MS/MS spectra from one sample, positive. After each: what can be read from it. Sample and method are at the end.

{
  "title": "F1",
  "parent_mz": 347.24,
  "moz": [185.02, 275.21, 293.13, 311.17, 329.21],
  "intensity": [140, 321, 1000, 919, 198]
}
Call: Tentative composition C18H35O6+. The call may need more than this one scan.

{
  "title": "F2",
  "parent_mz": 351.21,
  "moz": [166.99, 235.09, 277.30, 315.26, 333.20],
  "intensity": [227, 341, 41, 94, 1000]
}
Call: Tentative composition C18H32NaO5+. The call may need more than this one scan. (p = 0.55).

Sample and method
Mass spectrometer: LTQ-FT
